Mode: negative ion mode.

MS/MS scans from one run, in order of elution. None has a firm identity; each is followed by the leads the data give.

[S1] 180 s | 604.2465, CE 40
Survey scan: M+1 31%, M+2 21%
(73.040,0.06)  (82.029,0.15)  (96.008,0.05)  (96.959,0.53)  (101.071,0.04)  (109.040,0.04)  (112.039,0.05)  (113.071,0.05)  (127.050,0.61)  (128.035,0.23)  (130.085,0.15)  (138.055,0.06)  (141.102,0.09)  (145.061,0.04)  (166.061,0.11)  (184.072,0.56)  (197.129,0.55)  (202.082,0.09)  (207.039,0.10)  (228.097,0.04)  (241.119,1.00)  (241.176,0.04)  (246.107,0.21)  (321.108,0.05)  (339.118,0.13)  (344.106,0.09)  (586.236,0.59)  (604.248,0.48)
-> C24H38N5O13-; most likely C24H39N5O13 as [M-H]-. No structure assigned. This scan alone may not settle the call.
Fragment ions: 604.248 precursor; 586.236 C24H36N5O12-; 339.118 C15H19N2O7-; 246.107 C9H16N3O5-; 241.119 C11H17N2O4-; 207.039 C9H7N2O4-; 202.082 C7H12N3O4-; 197.129 C10H17N2O2-; 184.072 C7H10N3O3-; 166.061 C7H8N3O2-; 141.102 C7H13N2O-; 138.055 C7H8NO2-; 128.035 C5H6NO3-; 127.050 C5H7N2O2-; 113.071 C5H9N2O-; 112.039 C5H6NO2-; 109.040 C5H5N2O-; 96.008 C4H2NO2-; 82.029 C4H4NO-; 73.040 C2H5N2O-

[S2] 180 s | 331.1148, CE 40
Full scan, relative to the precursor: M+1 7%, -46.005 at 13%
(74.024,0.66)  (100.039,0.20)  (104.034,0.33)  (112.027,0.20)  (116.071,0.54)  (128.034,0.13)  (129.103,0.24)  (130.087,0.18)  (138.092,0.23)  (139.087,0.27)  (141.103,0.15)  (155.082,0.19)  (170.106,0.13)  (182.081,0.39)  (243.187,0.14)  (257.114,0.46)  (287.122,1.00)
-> Precursor loses CO2 to 287.122, C2H2O3 to 257.114, C6H8O6 to 155.082, C8H13NO5 to 128.034. Candidate ion formulas, none certain: C13H19N2O8- (score 0.69, explains 96%). Assuming C13H19N2O8-: assigned ions: 287.122 C12H19N2O6-, 257.114 C11H17N2O5-, 182.081 C9H12NO3-, 155.082 C7H11N2O2-, 141.103 C7H13N2O-, 139.087 C7H11N2O-, 138.092 C8H12NO-, 130.087 C6H12NO2-, 129.103 C6H13N2O-, 128.034 C5H6NO3-, 116.071 C5H10NO2-, 104.034 C3H6NO3-, 100.039 C4H6NO2-, 74.024 C2H4NO2-.

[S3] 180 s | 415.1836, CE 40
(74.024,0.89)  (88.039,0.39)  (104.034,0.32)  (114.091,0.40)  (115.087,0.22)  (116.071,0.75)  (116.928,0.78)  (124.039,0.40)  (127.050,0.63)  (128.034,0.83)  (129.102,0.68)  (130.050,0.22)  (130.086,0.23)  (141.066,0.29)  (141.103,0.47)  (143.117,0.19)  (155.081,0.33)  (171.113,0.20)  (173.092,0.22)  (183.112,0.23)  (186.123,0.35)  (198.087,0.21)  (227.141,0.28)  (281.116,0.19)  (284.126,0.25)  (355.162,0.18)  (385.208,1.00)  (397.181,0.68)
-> Fragments with one fitting formula: 130.050 C5H8NO3-, 128.034 C5H6NO3-, 116.071 C5H10NO2-, 115.087 C5H11N2O-, 104.034 C3H6NO3-, 88.039 C3H6NO2-, 74.024 C2H4NO2-. The spectrum may be mixed.

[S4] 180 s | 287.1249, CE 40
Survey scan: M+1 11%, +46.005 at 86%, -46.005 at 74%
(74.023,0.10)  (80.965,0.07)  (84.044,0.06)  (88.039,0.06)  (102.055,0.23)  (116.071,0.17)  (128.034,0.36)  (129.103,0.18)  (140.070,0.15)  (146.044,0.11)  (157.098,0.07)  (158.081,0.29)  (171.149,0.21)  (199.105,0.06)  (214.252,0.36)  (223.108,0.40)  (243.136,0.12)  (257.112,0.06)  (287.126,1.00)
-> Precursor loses CH2O to 257.112, CH2O2 + H2O to 223.108, C5H7NO3 to 158.081, C8H13NO5 to 84.044. Fragments with one fitting formula: 128.034 C5H6NO3-, 116.071 C5H10NO2-, 102.055 C4H8NO2-, 88.039 C3H6NO2-, 74.023 C2H4NO2-.

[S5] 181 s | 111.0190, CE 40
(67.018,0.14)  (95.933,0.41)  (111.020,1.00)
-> Reads as inorganic or metal-containing ion.

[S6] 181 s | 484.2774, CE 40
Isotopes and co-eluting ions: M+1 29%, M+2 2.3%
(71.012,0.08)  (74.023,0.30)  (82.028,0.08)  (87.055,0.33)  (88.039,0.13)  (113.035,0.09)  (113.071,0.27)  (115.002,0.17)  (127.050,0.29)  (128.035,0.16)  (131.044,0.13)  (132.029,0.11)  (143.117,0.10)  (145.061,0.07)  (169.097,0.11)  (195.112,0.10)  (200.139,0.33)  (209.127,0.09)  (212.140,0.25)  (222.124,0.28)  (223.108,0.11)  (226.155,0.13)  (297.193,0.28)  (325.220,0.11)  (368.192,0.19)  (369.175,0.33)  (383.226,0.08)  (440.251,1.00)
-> Fragments with one fitting formula: 128.035 C5H6NO3-, 115.002 C4H3O4-, 113.071 C5H9N2O-, 88.039 C3H6NO2-, 87.055 C3H7N2O-, 74.023 C2H4NO2-, 71.012 C3H3O2-. Candidate ion formulas, none certain: C22H38N5O7- (score 0.10, explains 100%).

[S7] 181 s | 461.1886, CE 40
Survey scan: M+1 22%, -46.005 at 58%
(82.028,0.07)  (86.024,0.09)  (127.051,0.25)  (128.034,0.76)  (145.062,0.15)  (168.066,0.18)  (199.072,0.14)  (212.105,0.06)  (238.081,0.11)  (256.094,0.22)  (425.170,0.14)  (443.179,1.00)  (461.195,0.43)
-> Fragments with one fitting formula: 128.034 C5H6NO3-, 86.024 C3H4NO2-. Candidate ion formulas, none certain: C23H29N2O8- (score 0.20, explains 100%).

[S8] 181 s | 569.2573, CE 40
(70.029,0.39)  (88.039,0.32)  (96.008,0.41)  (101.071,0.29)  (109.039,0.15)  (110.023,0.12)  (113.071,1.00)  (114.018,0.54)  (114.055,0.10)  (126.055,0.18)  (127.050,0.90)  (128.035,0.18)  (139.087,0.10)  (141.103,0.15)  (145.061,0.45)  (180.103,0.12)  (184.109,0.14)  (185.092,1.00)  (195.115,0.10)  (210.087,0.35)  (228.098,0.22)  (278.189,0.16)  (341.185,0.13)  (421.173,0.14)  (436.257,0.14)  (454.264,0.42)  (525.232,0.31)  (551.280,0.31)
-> Fragments with one fitting formula: 128.035 C5H6NO3-, 114.055 C5H8NO2-, 114.018 C4H4NO3-, 113.071 C5H9N2O-, 101.071 C4H9N2O-, 88.039 C3H6NO2-, 70.029 C3H4NO-. The spectrum may be mixed.

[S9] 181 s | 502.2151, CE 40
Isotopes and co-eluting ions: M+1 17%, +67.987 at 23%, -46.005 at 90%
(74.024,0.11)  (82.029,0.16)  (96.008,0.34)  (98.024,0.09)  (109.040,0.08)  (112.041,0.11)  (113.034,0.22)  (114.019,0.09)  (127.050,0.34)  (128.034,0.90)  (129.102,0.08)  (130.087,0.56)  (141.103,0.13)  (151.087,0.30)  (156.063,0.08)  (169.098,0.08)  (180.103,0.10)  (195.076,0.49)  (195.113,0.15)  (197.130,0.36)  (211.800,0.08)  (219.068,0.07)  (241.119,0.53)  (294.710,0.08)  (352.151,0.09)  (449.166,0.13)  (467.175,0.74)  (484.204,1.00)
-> Precursor loses H2O to 484.204, H2O + NH3 to 467.175. Fragments with one fitting formula: 114.019 C4H4NO3-, 112.041 C5H6NO2-, 98.024 C4H4NO2-, 96.008 C4H2NO2-, 74.024 C2H4NO2-.

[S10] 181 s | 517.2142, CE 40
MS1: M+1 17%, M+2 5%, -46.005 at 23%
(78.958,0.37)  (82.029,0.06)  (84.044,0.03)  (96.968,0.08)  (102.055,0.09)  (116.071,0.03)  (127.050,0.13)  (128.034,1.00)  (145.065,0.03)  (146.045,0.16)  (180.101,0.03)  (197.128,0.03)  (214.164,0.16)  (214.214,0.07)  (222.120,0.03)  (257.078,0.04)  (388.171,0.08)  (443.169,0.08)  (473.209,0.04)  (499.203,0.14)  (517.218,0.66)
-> Precursor loses H2O to 499.203. Fragments with one fitting formula: 128.034 C5H6NO3-, 102.055 C4H8NO2-.

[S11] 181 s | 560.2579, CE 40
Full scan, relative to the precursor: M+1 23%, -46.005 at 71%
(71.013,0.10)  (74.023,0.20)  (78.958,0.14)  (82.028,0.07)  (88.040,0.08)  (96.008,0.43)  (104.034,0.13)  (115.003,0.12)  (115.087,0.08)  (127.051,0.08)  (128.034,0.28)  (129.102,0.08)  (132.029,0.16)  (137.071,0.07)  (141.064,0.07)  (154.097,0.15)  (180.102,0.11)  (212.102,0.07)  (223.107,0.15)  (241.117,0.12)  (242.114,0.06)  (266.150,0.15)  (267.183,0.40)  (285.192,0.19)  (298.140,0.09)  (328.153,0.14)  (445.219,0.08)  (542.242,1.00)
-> Precursor loses H2O to 542.242. Fragments with one fitting formula: 128.034 C5H6NO3-, 115.087 C5H11N2O-, 115.003 C4H3O4-, 104.034 C3H6NO3-, 88.040 C3H6NO2-, 74.023 C2H4NO2-, 71.013 C3H3O2-.

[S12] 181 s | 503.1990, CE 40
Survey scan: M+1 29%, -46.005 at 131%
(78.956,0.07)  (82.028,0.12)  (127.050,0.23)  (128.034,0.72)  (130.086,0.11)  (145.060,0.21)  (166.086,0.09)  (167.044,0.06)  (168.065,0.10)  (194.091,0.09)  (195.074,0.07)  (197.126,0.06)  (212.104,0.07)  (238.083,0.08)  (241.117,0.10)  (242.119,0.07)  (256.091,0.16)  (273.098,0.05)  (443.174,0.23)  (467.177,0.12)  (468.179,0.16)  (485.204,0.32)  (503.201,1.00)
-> Precursor loses 2 H2O to 467.177, C2H4O2 to 443.174. Fragments with one fitting formula: 128.034 C5H6NO3-.

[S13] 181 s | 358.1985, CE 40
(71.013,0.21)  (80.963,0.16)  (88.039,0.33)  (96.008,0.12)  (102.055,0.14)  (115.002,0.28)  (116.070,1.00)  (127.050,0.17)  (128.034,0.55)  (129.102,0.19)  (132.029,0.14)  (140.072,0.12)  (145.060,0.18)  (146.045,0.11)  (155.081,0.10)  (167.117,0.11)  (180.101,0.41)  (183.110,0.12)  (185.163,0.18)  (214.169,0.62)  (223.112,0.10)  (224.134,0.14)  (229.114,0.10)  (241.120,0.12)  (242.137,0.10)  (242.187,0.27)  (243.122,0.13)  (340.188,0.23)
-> Fragments with one fitting formula: 140.072 C7H10NO2-, 116.070 C5H10NO2-, 115.002 C4H3O4-, 102.055 C4H8NO2-, 88.039 C3H6NO2-, 71.013 C3H3O2-. The spectrum may be mixed.

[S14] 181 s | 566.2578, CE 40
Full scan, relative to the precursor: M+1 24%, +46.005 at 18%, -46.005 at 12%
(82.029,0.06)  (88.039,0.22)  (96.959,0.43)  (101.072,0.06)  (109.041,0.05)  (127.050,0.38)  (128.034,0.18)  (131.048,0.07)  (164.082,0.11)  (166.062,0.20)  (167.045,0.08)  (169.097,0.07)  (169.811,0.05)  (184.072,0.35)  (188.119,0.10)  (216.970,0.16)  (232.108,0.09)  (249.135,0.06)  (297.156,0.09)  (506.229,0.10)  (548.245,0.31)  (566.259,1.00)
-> Precursor loses H2O to 548.245. Fragments with one fitting formula: 128.034 C5H6NO3-, 101.072 C4H9N2O-, 88.039 C3H6NO2-.

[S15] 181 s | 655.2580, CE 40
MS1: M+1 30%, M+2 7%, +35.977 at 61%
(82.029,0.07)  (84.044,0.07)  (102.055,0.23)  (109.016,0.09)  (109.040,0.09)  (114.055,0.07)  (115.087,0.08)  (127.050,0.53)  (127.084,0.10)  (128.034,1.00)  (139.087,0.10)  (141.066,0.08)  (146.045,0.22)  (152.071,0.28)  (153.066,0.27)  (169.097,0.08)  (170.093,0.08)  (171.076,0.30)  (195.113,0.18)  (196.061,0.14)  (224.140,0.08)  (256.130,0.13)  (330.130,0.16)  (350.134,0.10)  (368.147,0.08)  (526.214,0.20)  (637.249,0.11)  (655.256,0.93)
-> C27H39N6O13-; most likely C27H40N6O13 as [M-H]-. No structure assigned.
Ranked candidates for C27H40N6O13 [M-H]-: CC(C)C(NC(=O)C(CC(=O)O)NC(=O)C1CCC(=O)N1)C(=O)N1CCCC1C(=O)NC(CO)C(=O)NC(CCC(=O)O)C(=O)O (in silico), p=0.11; other, p=0.89
Fragment ions: 655.256 precursor; 368.147 C21H22NO5-; 195.113 C10H15N2O2-; 171.076 C7H11N2O3-; 170.093 C7H12N3O2-; 169.097 C8H13N2O2-; 153.066 C7H9N2O2-; 152.071 C8H10NO2-; 141.066 C6H9N2O2-; 139.087 C7H11N2O-; 128.034 C5H6NO3-; 127.050 C5H7N2O2-; 115.087 C5H11N2O-; 114.055 C5H8NO2-; 109.040 C5H5N2O-; 102.055 C4H8NO2-; 84.044 C4H6NO-; 82.029 C4H4NO-

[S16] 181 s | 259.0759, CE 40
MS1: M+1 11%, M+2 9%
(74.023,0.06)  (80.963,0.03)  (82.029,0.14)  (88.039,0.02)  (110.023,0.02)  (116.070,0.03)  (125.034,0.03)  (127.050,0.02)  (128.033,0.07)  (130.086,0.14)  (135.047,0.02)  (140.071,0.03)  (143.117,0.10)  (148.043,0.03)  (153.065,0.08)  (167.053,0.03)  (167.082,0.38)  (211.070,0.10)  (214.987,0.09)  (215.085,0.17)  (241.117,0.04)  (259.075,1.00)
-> Tentative composition C10H15N2O4S-. This spectrum alone may not be enough to confirm it.
Fragment ions: 259.075 precursor; 215.085 C9H15N2O2S-; 211.070 C9H11N2O4-; 167.082 C8H11N2O2-; 167.053 C9H11OS-; 153.065 C7H9N2O2-; 148.043 C5H10NO2S-; 143.117 C7H15N2O-; 140.071 C7H10NO2-; 135.047 C5H11O2S-; 130.086 C6H12NO2-; 128.033 C5H6NO3-; 127.050 C5H7N2O2-; 125.034 C5H5N2O2-; 116.070 C5H10NO2-; 110.023 C5H4NO2-; 88.039 C3H6NO2-; 82.029 C4H4NO-; 80.963 HO3S-; 74.023 C2H4NO2-

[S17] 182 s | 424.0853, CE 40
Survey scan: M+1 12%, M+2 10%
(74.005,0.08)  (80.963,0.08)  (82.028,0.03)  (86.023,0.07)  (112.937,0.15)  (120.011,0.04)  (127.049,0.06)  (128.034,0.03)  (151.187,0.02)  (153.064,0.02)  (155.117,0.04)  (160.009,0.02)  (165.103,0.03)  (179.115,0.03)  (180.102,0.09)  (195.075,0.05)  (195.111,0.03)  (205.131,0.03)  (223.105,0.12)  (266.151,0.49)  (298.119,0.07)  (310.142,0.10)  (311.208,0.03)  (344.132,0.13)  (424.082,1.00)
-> Candidate ion formulas, none certain: C14H22N3O8S2- (score 0.54, explains 84%). The first would be C14H23N3O8S2 as [M-H]-. Assuming C14H22N3O8S2-: assigned ions: 298.119 C13H20N3O3S-, 266.151 C13H20N3O3-, 195.111 C10H15N2O2-, 195.075 C9H11N2O3-, 180.102 C10H14NO2-, 165.103 C9H13N2O-, 160.009 CH6NO8-, 155.117 C8H15N2O-, 153.064 C7H9N2O2-, 128.034 C5H6NO3-, 127.049 C5H7N2O2-, 120.011 C3H6NO2S-, 112.937 HO3S2-, 86.023 C3H4NO2-, 82.028 C4H4NO-, 80.963 HO3S-, 74.005 C2H4NS-.

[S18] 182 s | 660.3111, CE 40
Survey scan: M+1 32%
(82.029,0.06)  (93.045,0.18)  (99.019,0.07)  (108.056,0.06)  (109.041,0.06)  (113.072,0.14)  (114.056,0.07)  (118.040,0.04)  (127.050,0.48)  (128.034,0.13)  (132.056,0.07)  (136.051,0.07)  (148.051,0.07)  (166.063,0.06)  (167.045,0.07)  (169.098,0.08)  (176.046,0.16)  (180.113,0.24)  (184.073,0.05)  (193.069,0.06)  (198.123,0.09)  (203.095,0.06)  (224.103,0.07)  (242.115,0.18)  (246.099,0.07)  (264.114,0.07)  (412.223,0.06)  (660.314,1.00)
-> Fragments with one fitting formula: 128.034 C5H6NO3-, 114.056 C5H8NO2-, 113.072 C5H9N2O-, 82.029 C4H4NO-.

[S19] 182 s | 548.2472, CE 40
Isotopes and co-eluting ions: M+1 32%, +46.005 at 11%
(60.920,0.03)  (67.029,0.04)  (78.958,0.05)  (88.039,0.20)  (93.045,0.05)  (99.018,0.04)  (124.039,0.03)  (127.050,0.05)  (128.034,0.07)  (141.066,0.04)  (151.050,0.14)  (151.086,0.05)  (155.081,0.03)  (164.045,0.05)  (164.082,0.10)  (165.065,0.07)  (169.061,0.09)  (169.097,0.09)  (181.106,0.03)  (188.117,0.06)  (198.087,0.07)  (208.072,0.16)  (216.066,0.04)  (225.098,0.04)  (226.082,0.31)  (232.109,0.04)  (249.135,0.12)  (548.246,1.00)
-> Fragments with one fitting formula: 128.034 C5H6NO3-, 99.018 C3H3N2O2-, 88.039 C3H6NO2-, 67.029 C3H3N2-. Candidate ion formulas, none certain: C24H34N7O8- (score 0.09, explains 96%).
